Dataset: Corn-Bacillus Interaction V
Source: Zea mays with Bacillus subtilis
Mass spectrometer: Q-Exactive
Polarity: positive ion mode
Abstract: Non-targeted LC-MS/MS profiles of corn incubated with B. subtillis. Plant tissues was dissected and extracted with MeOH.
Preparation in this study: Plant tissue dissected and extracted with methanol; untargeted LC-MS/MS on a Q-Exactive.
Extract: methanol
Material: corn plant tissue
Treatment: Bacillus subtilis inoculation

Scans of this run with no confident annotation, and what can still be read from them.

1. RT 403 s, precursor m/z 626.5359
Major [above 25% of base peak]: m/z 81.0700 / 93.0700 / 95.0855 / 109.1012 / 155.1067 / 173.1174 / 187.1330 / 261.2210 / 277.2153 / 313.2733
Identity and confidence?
Ion formula probably C37H72NO6+.

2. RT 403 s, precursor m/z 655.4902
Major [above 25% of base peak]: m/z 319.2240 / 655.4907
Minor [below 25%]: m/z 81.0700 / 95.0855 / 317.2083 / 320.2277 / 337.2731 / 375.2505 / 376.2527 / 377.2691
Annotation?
Peaks explained: 377.2691 C23H37O4+, 319.2240 C18H32NaO3+, 317.2083 C18H30NaO3+, 95.0855 C7H11+, 81.0700 C6H9+. Ion C39H68NaO6+, likely [M+Na]+ of C39H68O6; structure open.

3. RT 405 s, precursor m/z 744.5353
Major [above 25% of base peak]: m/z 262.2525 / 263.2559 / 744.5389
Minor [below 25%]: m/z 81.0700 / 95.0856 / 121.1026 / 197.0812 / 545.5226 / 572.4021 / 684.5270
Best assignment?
By mass alone: 95.0856 C7H11+, 81.0700 C6H9+. No formula scored well. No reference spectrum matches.

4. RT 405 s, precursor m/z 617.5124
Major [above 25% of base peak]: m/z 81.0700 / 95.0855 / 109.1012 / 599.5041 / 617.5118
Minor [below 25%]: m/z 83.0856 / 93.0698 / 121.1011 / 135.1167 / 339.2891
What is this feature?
Losses from the precursor: H2O to 599.5041. Fragment formulas: 599.5041 C39H67O4+, 109.1012 C8H13+, 95.0855 C7H11+, 81.0700 C6H9+. Ion formula probably C39H69O5+.

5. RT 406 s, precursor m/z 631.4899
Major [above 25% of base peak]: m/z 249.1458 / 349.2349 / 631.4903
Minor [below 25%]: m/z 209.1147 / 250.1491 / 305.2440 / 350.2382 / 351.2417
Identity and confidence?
Fragments: 349.2349 C19H34NaO4+, 249.1458 C13H22NaO3+, 209.1147 C10H18NaO3+. Ion C37H68NaO6+, likely [M+Na]+ of C37H68O6; structure open.

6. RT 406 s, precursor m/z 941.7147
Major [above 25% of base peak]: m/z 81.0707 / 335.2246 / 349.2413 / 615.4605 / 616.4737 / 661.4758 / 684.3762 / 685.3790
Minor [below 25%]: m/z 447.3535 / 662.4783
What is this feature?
By mass alone: 81.0707 C6H9+. No formula scored well. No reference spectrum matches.

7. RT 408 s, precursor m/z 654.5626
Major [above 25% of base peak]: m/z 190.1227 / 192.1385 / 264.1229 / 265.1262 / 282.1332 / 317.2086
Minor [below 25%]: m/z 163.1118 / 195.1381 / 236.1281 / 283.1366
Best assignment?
Ion formula probably C39H76NO6+. This scan alone may not settle the call.

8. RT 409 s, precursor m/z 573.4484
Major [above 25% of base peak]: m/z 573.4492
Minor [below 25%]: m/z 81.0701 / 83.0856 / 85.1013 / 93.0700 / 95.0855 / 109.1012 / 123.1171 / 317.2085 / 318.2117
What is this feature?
Assigned ions: 317.2085 C18H30NaO3+, 95.0855 C7H11+, 81.0701 C6H9+. Ion formula probably C34H62NaO5+.

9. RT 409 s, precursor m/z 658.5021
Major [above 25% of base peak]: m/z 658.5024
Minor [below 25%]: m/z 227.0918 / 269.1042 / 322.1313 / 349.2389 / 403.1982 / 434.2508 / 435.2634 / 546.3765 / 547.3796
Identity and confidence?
Ranked ion formulas (unconfirmed): C40H68NO6+ 0.36. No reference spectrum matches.

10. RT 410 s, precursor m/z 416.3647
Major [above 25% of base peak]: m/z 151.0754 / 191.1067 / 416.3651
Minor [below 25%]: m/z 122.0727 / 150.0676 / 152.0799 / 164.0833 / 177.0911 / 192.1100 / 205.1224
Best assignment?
Ranked ion formulas (unconfirmed): C24H51NO2P+ 0.08. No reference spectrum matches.

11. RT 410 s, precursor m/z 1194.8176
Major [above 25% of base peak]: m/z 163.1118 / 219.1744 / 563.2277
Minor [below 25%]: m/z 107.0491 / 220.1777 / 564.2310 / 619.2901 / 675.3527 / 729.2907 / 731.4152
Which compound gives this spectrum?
Assigned ions: 219.1744 C15H23O+, 163.1118 C11H15O+, 107.0491 C7H7O+. [M+NH4]+ of C73H108O12, probably Antioxidant 1010, CC(C)(C)c1cc(CCC(=O)OCC(COC(=O)CCc2cc(C(C)(C)C)c(O)c(C(C)(C)C)c2)(COC(=O)CCc2cc(C(C)(C)C)c(O)c(C(C)(C)C)c2)COC(=O)CCc2cc(C(C)(C)C)c(O)c(C(C)(C)C)c2)cc(C(C)(C)C)c1O.
Possible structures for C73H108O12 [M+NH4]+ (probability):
  Antioxidant 1010, CC(C)(C)c1cc(CCC(=O)OCC(COC(=O)CCc2cc(C(C)(C)C)c(O)c(C(C)(C)C)c2)(COC(=O)CCc2cc(C(C)(C)C)c(O)c(C(C)(C)C)c2)COC(=O)CCc2cc(C(C)(C)C)c(O)c(C(C)(C)C)c2)cc(C(C)(C)C)c1O, p=0.84
  something else, p=0.16

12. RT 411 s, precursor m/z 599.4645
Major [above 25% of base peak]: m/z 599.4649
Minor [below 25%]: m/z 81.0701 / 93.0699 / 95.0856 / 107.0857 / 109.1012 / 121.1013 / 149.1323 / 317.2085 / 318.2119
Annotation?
Ion C36H64NaO5+, likely [M+Na]+ of C36H64O5; structure open. Another ion of the same compound would help confirm this.

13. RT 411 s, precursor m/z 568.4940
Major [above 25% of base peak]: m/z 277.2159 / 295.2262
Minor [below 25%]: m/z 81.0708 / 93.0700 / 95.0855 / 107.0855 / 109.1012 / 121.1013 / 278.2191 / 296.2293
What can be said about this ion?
Fragments: 295.2262 C18H31O3+, 277.2159 C18H29O2+, 93.0700 C7H9+. Ion C34H66NO5+, likely [M+NH4]+ of C34H62O5; structure open.

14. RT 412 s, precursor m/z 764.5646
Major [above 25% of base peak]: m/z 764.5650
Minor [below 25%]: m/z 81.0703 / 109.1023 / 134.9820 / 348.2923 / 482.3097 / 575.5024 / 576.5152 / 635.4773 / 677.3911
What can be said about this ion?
A weak lead: HexCer 36:2;O3, C42H79NO9, [M+Na]+. This scan alone may not settle the call.

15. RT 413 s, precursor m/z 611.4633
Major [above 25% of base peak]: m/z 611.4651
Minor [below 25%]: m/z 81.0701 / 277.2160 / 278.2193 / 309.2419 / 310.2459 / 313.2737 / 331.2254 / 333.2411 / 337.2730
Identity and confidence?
Ion formula probably C37H64NaO5+.

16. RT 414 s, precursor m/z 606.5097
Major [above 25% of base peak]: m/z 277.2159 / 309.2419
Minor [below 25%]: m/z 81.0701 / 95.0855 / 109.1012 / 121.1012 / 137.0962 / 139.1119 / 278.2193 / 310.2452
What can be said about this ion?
Peaks explained: 309.2419 C19H33O3+, 277.2159 C18H29O2+, 139.1119 C9H15O+, 121.1012 C9H13+, 95.0855 C7H11+, 81.0701 C6H9+. Ion C37H68NO5+, likely [M+NH4]+ of C37H64O5; structure open. Class: Glycerolipids.

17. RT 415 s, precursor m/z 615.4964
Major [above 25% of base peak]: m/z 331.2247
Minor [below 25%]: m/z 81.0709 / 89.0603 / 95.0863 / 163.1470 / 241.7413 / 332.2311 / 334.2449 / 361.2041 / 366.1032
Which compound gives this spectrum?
By mass alone: 95.0863 C7H11+, 89.0603 C4H9O2+, 81.0709 C6H9+. No formula scored well. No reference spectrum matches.

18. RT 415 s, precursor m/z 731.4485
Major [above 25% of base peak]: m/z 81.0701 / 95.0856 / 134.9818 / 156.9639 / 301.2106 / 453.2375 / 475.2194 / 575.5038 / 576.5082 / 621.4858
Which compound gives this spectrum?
By mass alone: 95.0856 C7H11+, 81.0701 C6H9+. No formula scored well. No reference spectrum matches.

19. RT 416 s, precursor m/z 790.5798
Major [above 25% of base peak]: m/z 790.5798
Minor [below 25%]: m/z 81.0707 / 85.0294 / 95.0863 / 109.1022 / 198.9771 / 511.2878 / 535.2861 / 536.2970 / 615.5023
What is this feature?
A weak lead: HexCer 38:3;O3, C44H81NO9, [M+Na]+. Another ion of the same compound would help confirm this.

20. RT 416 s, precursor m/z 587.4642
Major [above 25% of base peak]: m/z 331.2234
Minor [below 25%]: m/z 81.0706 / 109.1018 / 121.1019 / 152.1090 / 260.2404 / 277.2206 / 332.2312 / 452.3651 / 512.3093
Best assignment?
By mass alone: 121.1019 C9H13+, 109.1018 C8H13+, 81.0706 C6H9+. No formula scored well. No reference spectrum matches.

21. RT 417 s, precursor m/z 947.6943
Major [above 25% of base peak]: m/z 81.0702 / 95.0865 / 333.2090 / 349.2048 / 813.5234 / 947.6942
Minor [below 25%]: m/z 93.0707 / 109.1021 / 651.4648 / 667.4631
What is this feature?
By mass alone: 109.1021 C8H13+, 95.0865 C7H11+, 81.0702 C6H9+. No formula scored well. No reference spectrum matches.

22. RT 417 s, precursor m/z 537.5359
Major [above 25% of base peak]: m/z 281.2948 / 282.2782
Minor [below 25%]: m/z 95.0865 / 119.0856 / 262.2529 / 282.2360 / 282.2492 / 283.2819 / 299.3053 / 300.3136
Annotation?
Assigned ions: 299.3053 C18H39N2O+, 282.2782 C18H36NO+, 281.2948 C18H37N2+. Tentatively N-[2-(hexadecanoylamino)ethyl]hexadecanamide, CCCCCCCCCCCCCCCC(=O)NCCNC(=O)CCCCCCCCCCCCCCC or a related isomer (C34H68N2O2, [M+H]+). Class: Fatty Acyls.
Possible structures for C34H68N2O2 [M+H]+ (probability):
  N-[2-(hexadecanoylamino)ethyl]hexadecanamide, CCCCCCCCCCCCCCCC(=O)NCCNC(=O)CCCCCCCCCCCCCCC, p=0.67
  something else, p=0.33

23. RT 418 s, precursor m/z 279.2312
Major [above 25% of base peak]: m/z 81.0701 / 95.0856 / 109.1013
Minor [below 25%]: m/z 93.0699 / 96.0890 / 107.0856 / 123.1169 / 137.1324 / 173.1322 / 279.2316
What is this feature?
Fragments: 137.1324 C10H17+, 123.1169 C9H15+, 109.1013 C8H13+, 107.0856 C8H11+, 95.0856 C7H11+, 81.0701 C6H9+. Likely the lipid FA 18:3 (C18H30O2, [M+H]+).

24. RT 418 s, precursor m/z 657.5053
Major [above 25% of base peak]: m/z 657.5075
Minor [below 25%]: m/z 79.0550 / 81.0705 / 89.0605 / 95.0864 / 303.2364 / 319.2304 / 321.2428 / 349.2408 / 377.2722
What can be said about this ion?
Ion formula probably C39H70NaO6+. This scan alone may not settle the call.

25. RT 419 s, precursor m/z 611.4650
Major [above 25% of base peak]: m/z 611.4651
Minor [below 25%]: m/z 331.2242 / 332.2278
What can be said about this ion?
Ion formula probably C37H64NaO5+.

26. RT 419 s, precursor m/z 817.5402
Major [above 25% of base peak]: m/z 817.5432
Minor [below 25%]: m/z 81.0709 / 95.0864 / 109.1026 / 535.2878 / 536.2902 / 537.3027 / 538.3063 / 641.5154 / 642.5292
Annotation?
By mass alone: 95.0864 C7H11+, 81.0709 C6H9+. No formula scored well. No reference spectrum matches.

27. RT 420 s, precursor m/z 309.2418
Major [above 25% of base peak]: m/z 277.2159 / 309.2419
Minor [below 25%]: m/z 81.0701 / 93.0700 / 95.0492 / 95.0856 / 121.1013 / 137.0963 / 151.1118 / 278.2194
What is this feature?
Losses from the precursor: CH4O to 277.2159. Fragment formulas: 277.2159 C18H29O2+, 151.1118 C10H15O+, 121.1013 C9H13+, 95.0856 C7H11+, 93.0700 C7H9+, 81.0701 C6H9+. Likely the lipid FA 18:3;O methyl ester (C19H32O3, [M+H]+).

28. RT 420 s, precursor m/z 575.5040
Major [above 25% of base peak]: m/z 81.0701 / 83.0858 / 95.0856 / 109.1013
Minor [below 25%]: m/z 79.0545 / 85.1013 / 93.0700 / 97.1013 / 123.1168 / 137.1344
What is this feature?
Ranked ion formulas (unconfirmed): C37H67O4+ 0.74. Under C37H67O4+: fragments: 123.1168 C9H15+, 109.1013 C8H13+, 95.0856 C7H11+, 85.1013 C6H13+, 83.0858 C6H11+, 81.0701 C6H9+. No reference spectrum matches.
